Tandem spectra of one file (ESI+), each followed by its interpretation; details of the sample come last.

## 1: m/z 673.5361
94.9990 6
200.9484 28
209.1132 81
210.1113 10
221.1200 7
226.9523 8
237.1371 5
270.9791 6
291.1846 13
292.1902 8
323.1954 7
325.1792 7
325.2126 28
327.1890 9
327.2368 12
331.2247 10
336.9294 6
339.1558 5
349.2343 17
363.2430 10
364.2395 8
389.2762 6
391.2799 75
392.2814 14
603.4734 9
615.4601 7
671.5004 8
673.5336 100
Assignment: Ion formula probably C40H74NaO6+. A better scan would help confirm this. Confidence 0.69. RT 10.0 min.
Annotated peaks: 209.1132 = C10H18NaO3+; 615.4601 = C36H64NaO6+ loss of C4H10; 673.5336 = precursor

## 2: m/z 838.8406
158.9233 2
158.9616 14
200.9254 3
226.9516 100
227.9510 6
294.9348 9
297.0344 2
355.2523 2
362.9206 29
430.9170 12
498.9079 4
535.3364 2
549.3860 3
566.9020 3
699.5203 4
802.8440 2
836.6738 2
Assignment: Likely salt cluster ion: C12H8O20F6Na11+. Confidence 0.89. RT 10.1 min.

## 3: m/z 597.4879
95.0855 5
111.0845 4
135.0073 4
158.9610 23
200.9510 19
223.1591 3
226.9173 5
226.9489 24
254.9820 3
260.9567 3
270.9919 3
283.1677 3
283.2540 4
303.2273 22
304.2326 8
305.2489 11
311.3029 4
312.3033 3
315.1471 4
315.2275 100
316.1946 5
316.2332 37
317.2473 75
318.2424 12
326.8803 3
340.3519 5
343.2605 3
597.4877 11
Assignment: Likely formula C37H66O4 ([M+Na]+, ion C37H66NaO4+). Confidence 0.72. RT 10.2 min.
Candidates for C37H66O4 [M+Na]+, with the chance of each: 8-[(Z)-octadec-9-enoyl]oxynonadeca-9,12-dienoic acid, CCCCCCC=CCC=CC(CCCCCCC(=O)O)OC(=O)CCCCCCCC=CCCCCCCCC, p=0.23; 8-[(9Z,12Z)-nonadeca-9,12-dienoyl]oxyoctadec-9-enoic acid, CCCCCCC=CCC=CCCCCCCCC(=O)OC(C=CCCCCCCCC)CCCCCCC(=O)O, p=0.03; something else, p=0.74
Annotated peaks: 95.0855 = C7H11+; 303.2273 = C18H32NaO2+; 305.2489 = C20H33O2+; 315.2275 = C19H32NaO2+; 597.4877 = precursor

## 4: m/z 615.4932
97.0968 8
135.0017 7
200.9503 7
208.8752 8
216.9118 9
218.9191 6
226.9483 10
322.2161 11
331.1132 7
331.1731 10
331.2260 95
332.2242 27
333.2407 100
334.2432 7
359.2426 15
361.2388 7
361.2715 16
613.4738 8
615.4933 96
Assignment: Ion formula probably C37H68NaO5+. Another ion of the same compound would help confirm this. Confidence 0.65. RT 10.2 min.

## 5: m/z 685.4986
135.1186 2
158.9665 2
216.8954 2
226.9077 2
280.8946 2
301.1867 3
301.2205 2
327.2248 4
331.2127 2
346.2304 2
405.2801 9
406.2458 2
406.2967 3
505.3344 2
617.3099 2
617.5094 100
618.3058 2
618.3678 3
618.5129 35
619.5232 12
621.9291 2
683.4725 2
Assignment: Likely siloxane background ion. A better scan would help confirm this. Confidence 0.93. RT 10.4 min.

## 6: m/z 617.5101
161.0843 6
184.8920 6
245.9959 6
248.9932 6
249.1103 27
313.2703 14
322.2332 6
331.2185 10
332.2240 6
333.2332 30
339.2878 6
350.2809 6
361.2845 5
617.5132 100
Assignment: Ion formula probably C37H70NaO5+. Another ion of the same compound would help confirm this. RT 10.4 min.

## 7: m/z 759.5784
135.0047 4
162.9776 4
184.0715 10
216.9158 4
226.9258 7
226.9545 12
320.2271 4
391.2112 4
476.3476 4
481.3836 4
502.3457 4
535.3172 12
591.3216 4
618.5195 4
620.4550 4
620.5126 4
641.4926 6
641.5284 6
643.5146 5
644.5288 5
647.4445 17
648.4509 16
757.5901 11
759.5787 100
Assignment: Ion formula probably C42H81NO8P+. The selected precursor is its M+1 isotope peak. RT 10.5 min.

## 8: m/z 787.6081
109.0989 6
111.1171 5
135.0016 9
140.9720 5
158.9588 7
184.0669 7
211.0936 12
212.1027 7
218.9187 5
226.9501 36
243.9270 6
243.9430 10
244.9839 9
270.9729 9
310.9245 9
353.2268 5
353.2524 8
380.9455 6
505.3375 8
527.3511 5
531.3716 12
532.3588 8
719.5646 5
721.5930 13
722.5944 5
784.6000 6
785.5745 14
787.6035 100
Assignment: Ion formula probably C44H85NO8P+. The selected precursor is its M+1 isotope peak. RT 10.7 min.

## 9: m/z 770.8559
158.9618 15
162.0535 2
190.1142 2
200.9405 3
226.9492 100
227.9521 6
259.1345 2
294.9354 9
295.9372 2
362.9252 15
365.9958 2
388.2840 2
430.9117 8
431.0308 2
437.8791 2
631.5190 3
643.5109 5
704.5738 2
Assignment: Likely salt cluster ion: C11H7O18F6Na10+. Confidence 0.90. RT 10.7 min.

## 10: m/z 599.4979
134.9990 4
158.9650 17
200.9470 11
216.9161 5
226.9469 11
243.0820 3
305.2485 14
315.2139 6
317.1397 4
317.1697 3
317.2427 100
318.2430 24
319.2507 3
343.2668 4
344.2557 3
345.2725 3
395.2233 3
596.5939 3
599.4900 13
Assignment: Likely formula C37H68O4 ([M+Na]+, ion C37H68NaO4+). A better scan would help confirm this. Confidence 0.84. RT 10.7 min.
Candidates for C37H68O4 [M+Na]+, with the chance of each: 8-[(Z)-octadec-9-enoyl]oxynonadec-9-enoic acid, CCCCCCCCC=CCCCCCCCC(=O)OC(C=CCCCCCCCCC)CCCCCCC(=O)O, p=0.16; methyl (Z,12R)-12-[(Z)-octadec-9-enoyl]oxyoctadec-9-enoate, CCCCCCCCC=CCCCCCCCC(=O)OC(CC=CCCCCCCCC(=O)OC)CCCCCC, p=0.07; 9-[(9Z,12Z)-nonadeca-9,12-dienoyl]oxyoctadecanoic acid, CCCCCCC=CCC=CCCCCCCCC(=O)OC(CCCCCCCCC)CCCCCCCC(=O)O, p=0.04; something else, p=0.73
Annotated peaks: 305.2485 = C20H33O2+; 317.2427 = C19H34NaO2+

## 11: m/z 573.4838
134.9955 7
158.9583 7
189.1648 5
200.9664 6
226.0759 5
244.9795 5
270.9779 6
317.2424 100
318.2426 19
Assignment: Ranked ion formulas (unconfirmed): C32H65N2O6+ 0.09. RT 10.7 min.

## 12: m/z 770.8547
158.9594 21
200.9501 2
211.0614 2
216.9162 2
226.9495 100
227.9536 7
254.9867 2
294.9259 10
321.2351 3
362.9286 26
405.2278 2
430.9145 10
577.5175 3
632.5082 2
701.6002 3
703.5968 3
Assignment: Likely salt cluster ion: C11H7O18F6Na10+. A better scan would help confirm this. Confidence 0.88. RT 10.7 min.

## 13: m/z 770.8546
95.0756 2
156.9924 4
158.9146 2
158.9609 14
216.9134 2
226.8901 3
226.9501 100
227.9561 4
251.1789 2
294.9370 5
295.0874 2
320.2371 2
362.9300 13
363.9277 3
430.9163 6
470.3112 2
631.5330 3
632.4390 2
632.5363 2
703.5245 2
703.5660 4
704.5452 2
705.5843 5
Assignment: Likely salt cluster ion: C11H7O18F6Na10+. A better scan would help confirm this. Confidence 0.88. RT 10.8 min.

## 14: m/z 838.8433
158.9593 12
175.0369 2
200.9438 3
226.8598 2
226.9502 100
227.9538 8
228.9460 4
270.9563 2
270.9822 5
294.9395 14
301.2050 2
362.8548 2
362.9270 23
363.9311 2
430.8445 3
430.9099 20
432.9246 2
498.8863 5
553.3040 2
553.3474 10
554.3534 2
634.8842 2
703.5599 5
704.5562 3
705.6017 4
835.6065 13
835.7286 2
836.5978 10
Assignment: Likely salt cluster ion: C12H8O20F6Na11+. Confidence 0.89. RT 10.8 min.

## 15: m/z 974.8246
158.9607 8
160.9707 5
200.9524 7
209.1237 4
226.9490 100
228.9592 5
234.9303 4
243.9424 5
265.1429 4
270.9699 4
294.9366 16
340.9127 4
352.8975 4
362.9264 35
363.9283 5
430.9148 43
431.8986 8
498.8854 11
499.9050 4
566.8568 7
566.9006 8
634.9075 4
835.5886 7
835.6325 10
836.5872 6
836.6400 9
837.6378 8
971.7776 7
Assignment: Ion formula probably C63H108NO6+. A better scan would help confirm this. Some main peaks are unassigned, so the spectrum may be mixed. RT 10.8 min.

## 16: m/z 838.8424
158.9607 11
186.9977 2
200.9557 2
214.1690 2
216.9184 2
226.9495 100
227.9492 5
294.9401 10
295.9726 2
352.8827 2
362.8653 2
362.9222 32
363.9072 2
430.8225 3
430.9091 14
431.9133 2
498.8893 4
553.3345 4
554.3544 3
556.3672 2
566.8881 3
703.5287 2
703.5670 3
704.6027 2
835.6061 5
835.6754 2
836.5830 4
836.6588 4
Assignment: Likely salt cluster ion: C12H8O20F6Na11+. Confidence 0.89. RT 10.9 min.

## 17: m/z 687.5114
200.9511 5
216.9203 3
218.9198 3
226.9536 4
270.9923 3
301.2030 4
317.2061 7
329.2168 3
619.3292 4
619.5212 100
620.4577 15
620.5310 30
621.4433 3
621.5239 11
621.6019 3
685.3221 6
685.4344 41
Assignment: Likely inorganic or metal-containing ion. Confidence 0.80. RT 10.9 min.

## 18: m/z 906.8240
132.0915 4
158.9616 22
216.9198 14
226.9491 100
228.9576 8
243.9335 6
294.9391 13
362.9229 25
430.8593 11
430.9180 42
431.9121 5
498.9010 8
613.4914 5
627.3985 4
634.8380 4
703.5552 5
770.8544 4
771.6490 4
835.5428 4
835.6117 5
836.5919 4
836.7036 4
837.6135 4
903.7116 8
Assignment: Likely salt cluster ion: C13H13O26Na14+. Confidence 0.90. RT 10.9 min.

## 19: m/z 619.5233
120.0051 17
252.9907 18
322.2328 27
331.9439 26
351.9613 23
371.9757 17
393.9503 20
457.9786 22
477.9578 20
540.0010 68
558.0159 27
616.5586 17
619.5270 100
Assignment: Ion formula probably C39H71O5+. Another ion of the same compound would help confirm this. Some main peaks are unassigned, so the spectrum may be mixed. RT 10.9 min.

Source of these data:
Source given for the study: animalia
Instrument: maXis
Preparation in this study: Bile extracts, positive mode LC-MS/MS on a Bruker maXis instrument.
Method: positive mode LC-MS/MS, maXis
Material: bile
Study: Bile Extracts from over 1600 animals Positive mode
Keywords: Bile Acids, Animals, Bile Salts
Repository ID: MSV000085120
